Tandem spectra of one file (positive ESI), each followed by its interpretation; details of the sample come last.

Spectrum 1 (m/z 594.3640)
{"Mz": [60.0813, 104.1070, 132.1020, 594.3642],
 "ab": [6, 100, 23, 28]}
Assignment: Fragments with one fitting formula: 104.1070 C5H14NO+, 60.0813 C3H10N+. Possible markers: 104.1070 (choline). Tentative formulas, best first: C32H52NO9+ 0.52. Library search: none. RT 3.4 min.

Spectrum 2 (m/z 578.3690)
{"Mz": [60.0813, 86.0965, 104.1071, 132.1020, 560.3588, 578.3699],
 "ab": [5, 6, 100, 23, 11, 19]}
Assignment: Tentative composition C32H52NO8+. RT 3.6 min.
Assigned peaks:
  60.0813 = C3H10N+
  86.0965 = C5H12N+
  104.1071 = C5H14NO+
  132.1020 = C6H14NO2+
  560.3588 = C32H50NO7+ (loss of H2O)
  578.3699 = C32H52NO8+ (precursor)

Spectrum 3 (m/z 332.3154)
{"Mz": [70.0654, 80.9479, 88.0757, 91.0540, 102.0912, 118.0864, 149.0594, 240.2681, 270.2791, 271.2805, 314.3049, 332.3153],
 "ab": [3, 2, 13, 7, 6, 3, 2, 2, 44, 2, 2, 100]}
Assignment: Ion formula C19H42NO3+; adduct and structure open. Likely class: Organonitrogen compounds. This scan alone may not settle the call. RT 3.7 min.
Assigned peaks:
  70.0654 = C4H8N+
  88.0757 = C4H10NO+
  91.0540 = C7H7+
  102.0912 = C5H12NO+
  118.0864 = C5H12NO2+
  240.2681 = C16H34N+ (loss of C3H8O3)
  270.2791 = C17H36NO+ (loss of C2H6O2)
  314.3049 = C19H40NO2+ (loss of H2O)
  332.3153 = C19H42NO3+ (precursor)

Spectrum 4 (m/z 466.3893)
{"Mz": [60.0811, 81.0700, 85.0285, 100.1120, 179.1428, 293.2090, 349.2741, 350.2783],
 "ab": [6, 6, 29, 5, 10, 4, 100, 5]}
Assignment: Tentative composition C28H52NO4+. RT 3.8 min.
Assigned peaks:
  60.0811 = C3H10N+
  81.0700 = C6H9+
  85.0285 = C4H5O2+
  100.1120 = C6H14N+
  179.1428 = C12H19O+
  349.2741 = C22H37O3+

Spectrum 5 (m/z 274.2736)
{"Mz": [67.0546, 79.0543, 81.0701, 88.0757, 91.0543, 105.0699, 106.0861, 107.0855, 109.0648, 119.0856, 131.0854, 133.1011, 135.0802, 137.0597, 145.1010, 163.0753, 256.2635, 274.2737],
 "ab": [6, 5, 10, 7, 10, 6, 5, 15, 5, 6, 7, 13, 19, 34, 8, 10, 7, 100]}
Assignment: Tentative composition C16H36NO2+. RT 4.0 min.

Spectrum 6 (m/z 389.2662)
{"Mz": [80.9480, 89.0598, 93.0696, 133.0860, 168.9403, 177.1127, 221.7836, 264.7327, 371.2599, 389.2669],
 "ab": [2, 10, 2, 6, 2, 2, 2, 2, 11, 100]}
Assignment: Tentative composition C24H37O4+. This scan alone may not settle the call. RT 4.1 min.
Candidates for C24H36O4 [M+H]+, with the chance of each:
  0.21 3,12-Diketocholanic acid, CC(CCC(=O)O)C1CCC2C3CCC4CC(=O)CCC4(C)C3CC(=O)C12C
  0.04 CC(CCC(=O)O)C1CCC2C3CCC4CCCC(=O)C4(C)C3CC(=O)C12C
  0.03 3beta-Hydroxy-19-oxochol-5-en-24-oic Acid, CC(CCC(=O)O)C1CCC2C3CC=C4CC(O)CCC4(C=O)C3CCC12C
  0.72 not listed
Assigned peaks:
  93.0696 = C7H9+
  371.2599 = C24H35O3+ (loss of H2O)
  389.2669 = C24H37O4+ (precursor)

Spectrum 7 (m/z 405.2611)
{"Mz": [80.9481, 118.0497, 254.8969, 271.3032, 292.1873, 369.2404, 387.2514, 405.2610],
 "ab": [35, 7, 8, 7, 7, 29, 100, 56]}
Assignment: Tentatively 16,16-dimethyl Prostaglandin E1, CCCCC(C)(C)C(O)C=CC1C(O)CC(=O)C1CCCCCCC(=O)O or a related isomer (C22H38O5, [M+Na]+). Likely class: Fatty Acyls. RT 4.2 min.
Candidates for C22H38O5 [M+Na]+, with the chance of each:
  0.17 misoprostol, CCCCC(C)(O)CC=CC1C(O)CC(=O)C1CCCCCCC(=O)OC
  0.16 16,16-dimethyl Prostaglandin E1, CCCCC(C)(C)C(O)C=CC1C(O)CC(=O)C1CCCCCCC(=O)O
  0.10 15(R)-15-methyl Prostaglandin F2-alpha methyl ester, CCCCCC(C)(O)C=CC1C(O)CC(O)C1CC=CCCCC(=O)OC
  0.07 1a,1b-dihomo Prostaglandin E1, CCCCCC(O)C=CC1C(O)CC(=O)C1CCCCCCCCC(=O)O
  0.50 not listed
Assigned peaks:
  387.2514 = C22H36NaO4+ (loss of H2O)
  405.2610 = C22H38NaO5+ (precursor)

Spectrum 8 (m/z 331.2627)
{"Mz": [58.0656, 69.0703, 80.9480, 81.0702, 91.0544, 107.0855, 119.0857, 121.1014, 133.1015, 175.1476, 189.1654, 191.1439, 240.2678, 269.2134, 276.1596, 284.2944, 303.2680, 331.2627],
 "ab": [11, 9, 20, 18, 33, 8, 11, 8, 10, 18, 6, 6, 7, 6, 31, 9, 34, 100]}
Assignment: Tentatively the lipid FA 22:5 (C22H34O2, [M+H]+). RT 4.2 min.
Assigned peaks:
  69.0703 = C5H9+
  81.0702 = C6H9+
  91.0544 = C7H7+
  107.0855 = C8H11+
  119.0857 = C9H11+
  121.1014 = C9H13+
  133.1015 = C10H13+
  175.1476 = C13H19+
  191.1439 = C13H19O+
  303.2680 = C21H35O+ (loss of CO)
  331.2627 = C22H35O2+ (precursor)

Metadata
Source given for the study: environmental samples
MS platform: Q Exactive
Preparation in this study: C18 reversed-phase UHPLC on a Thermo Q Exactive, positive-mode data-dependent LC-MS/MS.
This injection: method: C18 reversed-phase UHPLC, Q Exactive, positive mode
Title: EMP 500 Metabolomics
Tags: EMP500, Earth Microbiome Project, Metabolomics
